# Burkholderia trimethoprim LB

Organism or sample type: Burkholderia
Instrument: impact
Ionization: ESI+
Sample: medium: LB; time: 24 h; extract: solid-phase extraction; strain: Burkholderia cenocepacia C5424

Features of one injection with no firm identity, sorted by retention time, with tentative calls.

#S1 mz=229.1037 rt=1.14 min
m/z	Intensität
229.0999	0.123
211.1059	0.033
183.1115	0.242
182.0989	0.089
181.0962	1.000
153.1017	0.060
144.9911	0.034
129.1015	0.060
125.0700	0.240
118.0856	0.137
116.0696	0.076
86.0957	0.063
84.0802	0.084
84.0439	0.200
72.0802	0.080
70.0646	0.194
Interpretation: Small ions: 153.1017 C8H13N2O+, 118.0856 C5H12NO2+, 86.0957 C5H12N+, 84.0802 C5H10N+, 84.0439 C4H6NO+, 72.0802 C4H10N+, 70.0646 C4H8N+. Commonly read as 84.0439 (glutamate or glutamine fragment), 70.0646 (proline immonium), though other structures fit.

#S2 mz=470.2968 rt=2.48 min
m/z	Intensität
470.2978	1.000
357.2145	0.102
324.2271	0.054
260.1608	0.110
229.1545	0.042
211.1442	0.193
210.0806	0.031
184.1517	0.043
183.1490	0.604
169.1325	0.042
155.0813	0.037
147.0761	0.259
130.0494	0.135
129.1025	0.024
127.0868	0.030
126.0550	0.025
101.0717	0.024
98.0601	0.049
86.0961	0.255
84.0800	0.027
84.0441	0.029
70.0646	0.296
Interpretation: Small ions: 130.0494 C5H8NO3+, 98.0601 C5H8NO+, 86.0961 C5H12N+, 70.0646 C4H8N+. Commonly read as 86.0961 (leucine or isoleucine immonium), 70.0646 (proline immonium), though other structures fit.

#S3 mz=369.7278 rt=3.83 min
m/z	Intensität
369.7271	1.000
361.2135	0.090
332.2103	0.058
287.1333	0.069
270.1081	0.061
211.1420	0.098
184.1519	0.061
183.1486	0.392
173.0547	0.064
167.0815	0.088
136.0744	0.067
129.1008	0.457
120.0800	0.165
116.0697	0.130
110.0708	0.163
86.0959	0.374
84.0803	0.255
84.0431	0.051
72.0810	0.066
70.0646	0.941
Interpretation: Small ions: 120.0800 C8H10N+, 116.0697 C5H10NO2+, 86.0959 C5H12N+, 84.0803 C5H10N+, 72.0810 C4H10N+, 70.0646 C4H8N+. Commonly read as 120.0800 (phenylalanine immonium), 86.0959 (leucine or isoleucine immonium), 84.0803 (lysine or pipecolate immonium), though other structures fit.

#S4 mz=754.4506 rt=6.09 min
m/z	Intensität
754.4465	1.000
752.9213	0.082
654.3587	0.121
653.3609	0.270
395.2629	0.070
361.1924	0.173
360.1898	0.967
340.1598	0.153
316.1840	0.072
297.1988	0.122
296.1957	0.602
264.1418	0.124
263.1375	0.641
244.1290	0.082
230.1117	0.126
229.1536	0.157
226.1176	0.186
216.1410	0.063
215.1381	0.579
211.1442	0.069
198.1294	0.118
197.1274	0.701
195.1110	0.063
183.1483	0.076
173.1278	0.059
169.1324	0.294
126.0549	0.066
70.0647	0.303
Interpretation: Likely formula C39H59N7O8 ([M+H]+, ion C39H60N7O8+).
Structure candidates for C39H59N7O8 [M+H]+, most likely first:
0.12 CC(C)C(N)C(=O)N1CCCC1C(=O)NC(C(=O)NC(C(=O)N1CCCC1C(=O)N1CCCC1C(=O)NC(Cc1ccccc1)C(=O)O)C(C)C)C(C)C (in silico)
0.88 other
Peak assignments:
70.0647 C4H8N+
126.0549 C6H8NO2+
169.1324 C9H17N2O+
173.1278 C8H17N2O2+
195.1110 C10H15N2O2+
197.1274 C10H17N2O2+
215.1381 C10H19N2O3+
226.1176 C10H16N3O3+
263.1375 C14H19N2O3+
296.1957 C15H26N3O3+
340.1598 C14H22N5O5+
653.3609 C34H49N6O7+ (C5H11NO lost)
754.4465 C39H60N7O8+ precursor

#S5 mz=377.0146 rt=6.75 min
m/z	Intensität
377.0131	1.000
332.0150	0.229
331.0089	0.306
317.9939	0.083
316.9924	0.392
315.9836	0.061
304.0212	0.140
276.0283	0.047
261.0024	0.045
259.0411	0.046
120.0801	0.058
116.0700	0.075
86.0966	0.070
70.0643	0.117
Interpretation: Neutral losses: CH2O2 to 331.0089, C2H4O2 to 316.9924. Small ions: 120.0801 C8H10N+, 116.0700 C5H10NO2+, 86.0966 C5H12N+, 70.0643 C4H8N+. Commonly read as 86.0966 (leucine or isoleucine immonium), 70.0643 (proline immonium), though other structures fit.

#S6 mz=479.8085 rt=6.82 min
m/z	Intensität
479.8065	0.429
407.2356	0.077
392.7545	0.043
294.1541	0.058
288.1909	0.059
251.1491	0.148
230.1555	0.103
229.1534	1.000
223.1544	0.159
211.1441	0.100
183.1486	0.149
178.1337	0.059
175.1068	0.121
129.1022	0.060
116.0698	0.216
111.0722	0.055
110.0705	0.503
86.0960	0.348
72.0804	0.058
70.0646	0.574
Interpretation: Small ions: 129.1022 C6H13N2O+, 116.0698 C5H10NO2+, 86.0960 C5H12N+, 72.0804 C4H10N+, 70.0646 C4H8N+. Commonly read as 86.0960 (leucine or isoleucine immonium), 70.0646 (proline immonium), though other structures fit.

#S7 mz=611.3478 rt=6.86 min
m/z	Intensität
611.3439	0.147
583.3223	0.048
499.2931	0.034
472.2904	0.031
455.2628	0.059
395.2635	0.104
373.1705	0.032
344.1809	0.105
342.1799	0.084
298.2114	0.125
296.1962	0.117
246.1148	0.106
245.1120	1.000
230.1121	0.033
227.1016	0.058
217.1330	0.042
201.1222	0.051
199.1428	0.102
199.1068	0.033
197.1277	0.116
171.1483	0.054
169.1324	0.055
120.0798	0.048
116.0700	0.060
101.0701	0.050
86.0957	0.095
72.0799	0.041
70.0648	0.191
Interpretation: Small ions: 116.0700 C5H10NO2+, 86.0957 C5H12N+, 70.0648 C4H8N+. Commonly read as 70.0648 (proline immonium), though other structures fit.

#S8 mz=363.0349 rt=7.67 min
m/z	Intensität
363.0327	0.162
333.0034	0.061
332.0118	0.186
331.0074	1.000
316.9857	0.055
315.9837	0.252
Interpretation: Neutral losses: CH4O to 331.0074. Tentative formulas, best first: C16H11O10+ (80% of fragment height).

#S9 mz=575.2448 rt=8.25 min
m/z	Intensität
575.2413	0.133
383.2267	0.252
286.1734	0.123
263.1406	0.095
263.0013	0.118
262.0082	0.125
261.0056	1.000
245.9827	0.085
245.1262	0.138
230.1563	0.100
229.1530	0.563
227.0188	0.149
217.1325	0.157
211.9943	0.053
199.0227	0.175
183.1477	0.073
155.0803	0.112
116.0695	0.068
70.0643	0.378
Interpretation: Small ions: 116.0695 C5H10NO2+, 70.0643 C4H8N+. Commonly read as 70.0643 (proline immonium), though other structures fit.

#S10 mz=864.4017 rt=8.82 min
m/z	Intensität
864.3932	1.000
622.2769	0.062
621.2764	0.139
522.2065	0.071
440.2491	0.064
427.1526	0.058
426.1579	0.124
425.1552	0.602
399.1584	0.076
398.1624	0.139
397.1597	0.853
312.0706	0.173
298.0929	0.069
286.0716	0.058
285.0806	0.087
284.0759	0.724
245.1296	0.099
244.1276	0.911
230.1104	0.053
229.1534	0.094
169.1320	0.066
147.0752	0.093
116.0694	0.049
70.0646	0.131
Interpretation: Small ions: 116.0694 C5H10NO2+, 70.0646 C4H8N+.

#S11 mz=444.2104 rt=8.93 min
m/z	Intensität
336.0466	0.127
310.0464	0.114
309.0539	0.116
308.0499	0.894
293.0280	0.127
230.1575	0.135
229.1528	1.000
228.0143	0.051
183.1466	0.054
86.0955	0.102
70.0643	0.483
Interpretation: Small ions: 86.0955 C5H12N+, 70.0643 C4H8N+. Commonly read as 70.0643 (proline immonium), though other structures fit.

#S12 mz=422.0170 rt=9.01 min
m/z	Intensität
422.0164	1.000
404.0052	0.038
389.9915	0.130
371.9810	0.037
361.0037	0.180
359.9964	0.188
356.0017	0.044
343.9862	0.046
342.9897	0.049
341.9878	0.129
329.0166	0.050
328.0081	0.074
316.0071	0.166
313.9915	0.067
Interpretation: Neutral losses: H2O to 404.0052, CH4O to 389.9915. Tentative formulas, best first: C12H17NNaO10S2+ (100% of fragment height).

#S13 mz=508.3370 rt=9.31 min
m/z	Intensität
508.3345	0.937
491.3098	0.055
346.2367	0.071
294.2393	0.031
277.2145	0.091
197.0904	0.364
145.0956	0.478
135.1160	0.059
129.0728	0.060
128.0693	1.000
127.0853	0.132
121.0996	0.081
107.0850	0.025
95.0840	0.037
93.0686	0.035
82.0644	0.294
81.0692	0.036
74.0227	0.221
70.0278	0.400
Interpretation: Tentative formulas, best first: C27H46N3O6+ (96% of fragment height). Top candidate: [M+H]+ of C27H45N3O6. Under C27H46N3O6+: main product ions: 491.3098 C27H43N2O6+, 346.2367 C21H32NO3+, 277.2145 C18H29O2+, 197.0904 C9H13N2O3+, 145.0956 C6H13N2O2+, 135.1160 C10H15+, 128.0693 C6H10NO2+, 127.0853 C6H11N2O+, 121.0996 C9H13+, 82.0644 C5H8N+, 74.0227 C2H4NO2+, 70.0278 C3H4NO+.

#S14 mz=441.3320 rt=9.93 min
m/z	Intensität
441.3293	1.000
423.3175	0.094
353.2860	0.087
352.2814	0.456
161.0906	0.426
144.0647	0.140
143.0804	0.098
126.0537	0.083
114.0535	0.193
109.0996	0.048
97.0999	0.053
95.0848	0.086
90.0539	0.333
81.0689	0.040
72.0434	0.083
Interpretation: Tentative composition C24H45N2O5+.
Peak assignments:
72.0434 C3H6NO+
81.0689 C6H9+
90.0539 C3H8NO2+
95.0848 C7H11+
97.0999 C7H13+
109.0996 C8H13+
114.0535 C5H8NO2+
126.0537 C6H8NO2+
143.0804 C6H11N2O2+
144.0647 C6H10NO3+
161.0906 C6H13N2O3+
352.2814 C21H38NO3+ (C3H7NO2 lost)
423.3175 C24H43N2O4+ (H2O lost)
441.3293 C24H45N2O5+ precursor

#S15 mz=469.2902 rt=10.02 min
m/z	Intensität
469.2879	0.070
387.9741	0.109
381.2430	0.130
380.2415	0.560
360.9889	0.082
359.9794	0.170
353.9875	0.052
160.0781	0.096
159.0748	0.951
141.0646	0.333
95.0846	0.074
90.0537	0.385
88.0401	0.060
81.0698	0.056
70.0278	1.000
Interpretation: Small ions: 95.0846 C7H11+, 90.0537 C3H8NO2+, 81.0698 C6H9+, 70.0278 C3H4NO+. Tentative formulas, best first: C24H41N2O7+ (67% of fragment height).
